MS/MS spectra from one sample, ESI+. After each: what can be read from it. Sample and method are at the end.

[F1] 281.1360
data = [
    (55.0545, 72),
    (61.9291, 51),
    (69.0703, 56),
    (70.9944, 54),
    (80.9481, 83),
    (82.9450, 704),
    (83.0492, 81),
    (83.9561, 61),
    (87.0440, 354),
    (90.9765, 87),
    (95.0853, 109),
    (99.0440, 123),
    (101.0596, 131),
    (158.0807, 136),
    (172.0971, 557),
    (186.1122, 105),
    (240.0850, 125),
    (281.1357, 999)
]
Fragments with one fitting formula: 95.0853 C7H11+, 87.0440 C4H7O2+, 69.0703 C5H9+, 55.0545 C4H7+. Retention 202 s.

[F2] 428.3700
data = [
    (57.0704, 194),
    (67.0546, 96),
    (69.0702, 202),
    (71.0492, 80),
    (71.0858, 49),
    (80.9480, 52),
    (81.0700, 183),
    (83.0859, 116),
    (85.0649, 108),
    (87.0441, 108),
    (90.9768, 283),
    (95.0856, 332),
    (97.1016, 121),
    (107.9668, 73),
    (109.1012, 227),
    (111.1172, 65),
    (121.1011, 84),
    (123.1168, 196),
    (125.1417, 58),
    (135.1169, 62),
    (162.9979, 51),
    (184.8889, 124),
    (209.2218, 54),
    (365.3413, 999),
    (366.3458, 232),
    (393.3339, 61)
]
Fragments with one fitting formula: 135.1169 C10H15+, 123.1168 C9H15+, 121.1011 C9H13+, 111.1172 C8H15+, 109.1012 C8H13+, 97.1016 C7H13+, 95.0856 C7H11+, 87.0441 C4H7O2+, 83.0859 C6H11+, 81.0700 C6H9+, 69.0702 C5H9+, 67.0546 C5H7+, 57.0704 C4H9+. Retention 319 s.

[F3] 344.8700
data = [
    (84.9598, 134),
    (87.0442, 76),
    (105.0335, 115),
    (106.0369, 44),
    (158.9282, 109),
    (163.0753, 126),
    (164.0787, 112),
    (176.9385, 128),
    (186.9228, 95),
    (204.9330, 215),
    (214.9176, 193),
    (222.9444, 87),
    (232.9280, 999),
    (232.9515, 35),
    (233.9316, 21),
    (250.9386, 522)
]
Reads as inorganic or metal-containing ion. Retention 470 s.

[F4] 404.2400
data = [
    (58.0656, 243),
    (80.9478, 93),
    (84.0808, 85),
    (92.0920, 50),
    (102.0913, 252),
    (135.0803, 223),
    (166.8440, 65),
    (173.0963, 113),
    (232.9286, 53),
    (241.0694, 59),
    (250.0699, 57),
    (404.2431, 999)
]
Best ion formula, uncertain: C23H34NO5+. This scan alone may not settle the call. Retention 145 s.
Peak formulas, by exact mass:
  58.0656 C3H8N+
  84.0808 C5H10N+
  102.0913 C5H12NO+
  135.0803 C9H11O+
  173.0963 C12H13O+
  250.0699 C12H12NO5+
  404.2431 C23H34NO5+ precursor
Chance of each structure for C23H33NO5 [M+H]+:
  CN(C)CC(O)COc1ccc(C(C)(C)c2ccc(OCC(O)CO)cc2)cc1 (in silico) 0.06
  CCNCC(O)COc1ccc(C(C)(C)c2ccc(OCC(O)CO)cc2)cc1 (in silico) 0.06
  something else 0.88

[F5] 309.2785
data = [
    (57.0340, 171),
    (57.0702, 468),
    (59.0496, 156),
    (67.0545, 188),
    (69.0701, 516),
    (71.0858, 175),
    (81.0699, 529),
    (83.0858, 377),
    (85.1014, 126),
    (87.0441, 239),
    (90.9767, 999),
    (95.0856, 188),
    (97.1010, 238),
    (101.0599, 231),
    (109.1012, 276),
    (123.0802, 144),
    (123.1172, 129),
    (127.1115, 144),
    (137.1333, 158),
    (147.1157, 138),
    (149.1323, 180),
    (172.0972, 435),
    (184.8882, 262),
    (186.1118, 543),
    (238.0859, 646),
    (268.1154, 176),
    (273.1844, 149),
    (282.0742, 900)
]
Best ion formula, uncertain: C20H37O2+. Retention 301 s.
Peak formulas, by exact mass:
  57.0340 C3H5O+
  57.0702 C4H9+
  59.0496 C3H7O+
  67.0545 C5H7+
  69.0701 C5H9+
  71.0858 C5H11+
  81.0699 C6H9+
  83.0858 C6H11+
  85.1014 C6H13+
  87.0441 C4H7O2+
  95.0856 C7H11+
  97.1010 C7H13+
  101.0599 C5H9O2+
  109.1012 C8H13+
  123.0802 C8H11O+
  123.1172 C9H15+
  127.1115 C8H15O+
  137.1333 C10H17+
  147.1157 C11H15+
  149.1323 C11H17+

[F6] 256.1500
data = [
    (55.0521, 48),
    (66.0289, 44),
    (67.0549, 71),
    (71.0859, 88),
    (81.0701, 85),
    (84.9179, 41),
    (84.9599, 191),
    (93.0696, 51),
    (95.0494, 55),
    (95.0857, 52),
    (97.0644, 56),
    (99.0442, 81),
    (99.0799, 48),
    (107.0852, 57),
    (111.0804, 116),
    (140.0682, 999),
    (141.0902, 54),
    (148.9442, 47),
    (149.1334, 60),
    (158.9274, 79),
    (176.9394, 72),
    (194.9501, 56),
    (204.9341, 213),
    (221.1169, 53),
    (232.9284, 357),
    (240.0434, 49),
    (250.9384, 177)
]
Fragments with one fitting formula: 149.1334 C11H17+, 71.0859 C5H11+, 67.0549 C5H7+. Retention 540 s.

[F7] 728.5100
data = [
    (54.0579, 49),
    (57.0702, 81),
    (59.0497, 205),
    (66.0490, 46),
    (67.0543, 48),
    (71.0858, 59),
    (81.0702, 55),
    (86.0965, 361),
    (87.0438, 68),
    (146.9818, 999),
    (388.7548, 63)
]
Fragments with one fitting formula: 87.0438 C4H7O2+, 86.0965 C5H12N+, 81.0702 C6H9+, 71.0858 C5H11+, 59.0497 C3H7O+, 57.0702 C4H9+. Often a marker: 86.0965 (leucine or isoleucine immonium); isomers are possible. Retention 312 s.

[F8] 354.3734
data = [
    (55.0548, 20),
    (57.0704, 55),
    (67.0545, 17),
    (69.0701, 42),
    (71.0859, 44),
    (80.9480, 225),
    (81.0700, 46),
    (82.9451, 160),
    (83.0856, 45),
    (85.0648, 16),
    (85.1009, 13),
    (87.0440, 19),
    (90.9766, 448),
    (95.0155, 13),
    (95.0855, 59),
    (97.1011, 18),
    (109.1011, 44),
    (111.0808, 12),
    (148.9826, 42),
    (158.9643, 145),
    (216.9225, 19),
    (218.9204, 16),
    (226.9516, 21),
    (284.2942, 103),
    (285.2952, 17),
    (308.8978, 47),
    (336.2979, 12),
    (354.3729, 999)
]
Fragments with one fitting formula: 109.1011 C8H13+, 95.0855 C7H11+, 83.0856 C6H11+, 81.0700 C6H9+, 71.0859 C5H11+, 69.0701 C5H9+, 57.0704 C4H9+. Retention 314 s.

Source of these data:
Sample origin: Homo sapiens
MS platform: Q Exactive
Run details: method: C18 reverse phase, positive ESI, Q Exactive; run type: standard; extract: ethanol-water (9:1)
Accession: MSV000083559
